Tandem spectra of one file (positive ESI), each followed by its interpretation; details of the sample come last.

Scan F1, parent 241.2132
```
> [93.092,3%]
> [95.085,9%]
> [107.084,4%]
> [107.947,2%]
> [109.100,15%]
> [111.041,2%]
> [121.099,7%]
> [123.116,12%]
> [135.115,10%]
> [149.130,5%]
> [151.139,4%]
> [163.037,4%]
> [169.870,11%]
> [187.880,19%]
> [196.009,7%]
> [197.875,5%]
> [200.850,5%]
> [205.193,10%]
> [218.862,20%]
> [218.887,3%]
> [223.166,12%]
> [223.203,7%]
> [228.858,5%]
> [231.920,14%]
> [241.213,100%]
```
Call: Neutral losses: H2O to 223.203, 2 H2O to 205.193. RT 116 s.

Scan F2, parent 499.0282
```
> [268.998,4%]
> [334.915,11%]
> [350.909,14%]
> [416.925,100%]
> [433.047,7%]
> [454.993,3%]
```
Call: Likely inorganic or metal-containing ion. RT 194 s.

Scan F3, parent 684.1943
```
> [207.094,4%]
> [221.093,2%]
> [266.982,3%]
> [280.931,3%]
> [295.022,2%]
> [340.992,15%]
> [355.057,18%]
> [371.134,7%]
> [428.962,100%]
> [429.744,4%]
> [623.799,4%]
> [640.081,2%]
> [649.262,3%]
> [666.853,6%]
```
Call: Likely siloxane background ion. A better scan would help confirm this. RT 95 s.

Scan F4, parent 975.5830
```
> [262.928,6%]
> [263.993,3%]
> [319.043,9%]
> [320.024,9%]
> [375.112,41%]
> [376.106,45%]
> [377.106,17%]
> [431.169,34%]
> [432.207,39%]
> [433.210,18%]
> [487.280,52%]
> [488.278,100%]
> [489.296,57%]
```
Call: Ion formula probably C54H82N2NaO12+. What was isolated is the M+2 isotope of that ion. RT 171 s.

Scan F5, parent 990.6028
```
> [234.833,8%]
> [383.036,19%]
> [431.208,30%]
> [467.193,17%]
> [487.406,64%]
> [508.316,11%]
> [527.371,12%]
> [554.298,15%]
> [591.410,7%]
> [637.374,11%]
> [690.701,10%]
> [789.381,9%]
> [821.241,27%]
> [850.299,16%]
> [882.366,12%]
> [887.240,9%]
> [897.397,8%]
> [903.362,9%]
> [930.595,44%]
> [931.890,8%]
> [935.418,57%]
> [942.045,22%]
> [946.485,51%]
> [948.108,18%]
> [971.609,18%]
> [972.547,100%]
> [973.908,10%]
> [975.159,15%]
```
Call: Ion formula probably C54H85N3NaO12+. This ion alone may not settle the call. Much of the strong signal is not assigned to this ion. RT 174 s.

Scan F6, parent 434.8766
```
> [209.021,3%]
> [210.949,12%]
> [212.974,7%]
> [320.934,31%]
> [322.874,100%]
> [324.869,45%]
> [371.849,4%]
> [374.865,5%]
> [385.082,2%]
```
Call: Likely inorganic or metal-containing ion. RT 92 s.

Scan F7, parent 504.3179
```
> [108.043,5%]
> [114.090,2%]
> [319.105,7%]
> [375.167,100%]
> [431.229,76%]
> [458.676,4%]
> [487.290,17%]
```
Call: Neutral losses: NH3 to 487.290. RT 163 s.

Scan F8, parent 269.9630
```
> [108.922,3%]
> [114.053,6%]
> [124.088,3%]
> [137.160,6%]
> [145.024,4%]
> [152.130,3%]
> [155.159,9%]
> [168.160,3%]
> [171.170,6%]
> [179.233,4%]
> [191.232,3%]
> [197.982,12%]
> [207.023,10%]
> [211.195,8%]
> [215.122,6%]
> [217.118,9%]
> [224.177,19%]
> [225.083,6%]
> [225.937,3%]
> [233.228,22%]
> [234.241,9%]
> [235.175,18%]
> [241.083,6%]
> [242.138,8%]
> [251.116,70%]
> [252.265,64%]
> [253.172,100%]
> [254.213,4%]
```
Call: Likely inorganic or metal-containing ion. A better scan would help confirm this. RT 103 s.

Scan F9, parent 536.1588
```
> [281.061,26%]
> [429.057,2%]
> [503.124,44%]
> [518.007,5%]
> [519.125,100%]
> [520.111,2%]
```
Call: Likely siloxane background ion. A better scan would help confirm this. RT 144 s.

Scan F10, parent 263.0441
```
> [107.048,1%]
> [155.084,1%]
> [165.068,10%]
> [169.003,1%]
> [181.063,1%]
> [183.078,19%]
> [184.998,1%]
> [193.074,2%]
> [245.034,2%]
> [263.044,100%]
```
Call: Ranked ion formulas (unconfirmed): C6H17O7P2+ (score 0.79, explains 72%). The first would be C6H16O7P2 as [M+H]+. If C6H17O7P2+: fragment formulas: 245.034 C6H15O6P2+, 183.078 C6H16O4P+, 181.063 C6H14O4P+, 165.068 C6H14O3P+, 155.084 C5H16O3P+. Neutral losses: H2O to 245.034, HPO3 to 183.078, H3PO4 to 165.068. RT 168 s.

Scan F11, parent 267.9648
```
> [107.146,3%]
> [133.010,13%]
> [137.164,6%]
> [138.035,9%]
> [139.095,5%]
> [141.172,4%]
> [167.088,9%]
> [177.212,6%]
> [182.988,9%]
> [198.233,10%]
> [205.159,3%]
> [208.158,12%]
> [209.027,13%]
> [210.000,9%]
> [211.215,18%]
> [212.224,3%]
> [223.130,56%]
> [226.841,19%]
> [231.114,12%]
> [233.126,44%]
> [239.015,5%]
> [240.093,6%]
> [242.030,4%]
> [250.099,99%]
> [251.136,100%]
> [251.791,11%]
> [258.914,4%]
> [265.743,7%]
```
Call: Likely inorganic or metal-containing ion. A better scan would help confirm this. RT 146 s.

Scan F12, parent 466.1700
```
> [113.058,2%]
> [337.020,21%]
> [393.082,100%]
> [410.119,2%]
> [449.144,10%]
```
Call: Neutral losses: NH3 to 449.144. RT 162 s.

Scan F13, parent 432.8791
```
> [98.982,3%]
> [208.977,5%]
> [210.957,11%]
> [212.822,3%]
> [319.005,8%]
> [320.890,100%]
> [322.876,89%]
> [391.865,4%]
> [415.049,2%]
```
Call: Likely inorganic or metal-containing ion. A better scan would help confirm this. RT 127 s.

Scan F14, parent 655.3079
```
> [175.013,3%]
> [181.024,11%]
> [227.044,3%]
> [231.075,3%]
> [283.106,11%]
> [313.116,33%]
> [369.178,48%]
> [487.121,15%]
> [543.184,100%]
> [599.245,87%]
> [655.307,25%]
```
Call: Ranked ion formulas (unconfirmed): C31H47N2O13+ (score 0.11, explains 100%). Neutral losses: C4H8 to 599.245. RT 179 s.

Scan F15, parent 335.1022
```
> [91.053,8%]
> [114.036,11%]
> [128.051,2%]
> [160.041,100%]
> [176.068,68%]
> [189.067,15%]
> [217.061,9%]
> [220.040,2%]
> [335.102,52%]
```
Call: Ranked ion formulas (unconfirmed): C10H25O8P2+ (score 0.15, explains 97%). Fragments with one fitting formula: 91.053 C7H7+. RT 156 s.

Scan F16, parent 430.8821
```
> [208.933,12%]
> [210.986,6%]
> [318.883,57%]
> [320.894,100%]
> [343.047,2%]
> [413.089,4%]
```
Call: Likely inorganic or metal-containing ion. A better scan would help confirm this. RT 126 s.

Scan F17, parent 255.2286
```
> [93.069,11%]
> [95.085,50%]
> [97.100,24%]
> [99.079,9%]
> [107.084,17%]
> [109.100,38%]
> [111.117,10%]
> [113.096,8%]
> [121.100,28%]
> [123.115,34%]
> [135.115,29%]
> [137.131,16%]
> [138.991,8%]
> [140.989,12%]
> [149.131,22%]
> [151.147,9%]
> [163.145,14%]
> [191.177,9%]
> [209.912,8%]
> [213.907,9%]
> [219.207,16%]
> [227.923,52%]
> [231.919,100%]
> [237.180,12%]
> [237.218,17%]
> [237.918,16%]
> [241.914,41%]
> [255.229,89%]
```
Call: Neutral losses: H2O to 237.218, 2 H2O to 219.207. RT 93 s.

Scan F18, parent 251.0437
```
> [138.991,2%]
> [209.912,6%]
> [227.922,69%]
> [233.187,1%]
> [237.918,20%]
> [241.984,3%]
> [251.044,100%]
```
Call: Likely inorganic or metal-containing ion. RT 114 s.

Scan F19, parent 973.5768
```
> [262.999,4%]
> [319.103,11%] "C13H19O9+"
> [375.160,59%]
> [431.209,49%]
> [487.293,100%]
> [487.909,4%]
```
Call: Ion formula probably C54H82N2NaO12+. RT 170 s.

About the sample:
Organism: Homo sapiens
Mass spectrometer: LTQ Orbitrap Velos
Preparation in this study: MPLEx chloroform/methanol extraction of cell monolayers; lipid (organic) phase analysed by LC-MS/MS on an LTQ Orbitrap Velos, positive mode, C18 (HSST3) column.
Treatment: pandemic H1N1 influenza virus (Cal04)
Method: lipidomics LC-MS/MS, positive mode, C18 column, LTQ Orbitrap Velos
Material: cultured lung cells, lipid extract
Time: 36 h
Extract: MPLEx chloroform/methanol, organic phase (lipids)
Strain: Calu-3
Title: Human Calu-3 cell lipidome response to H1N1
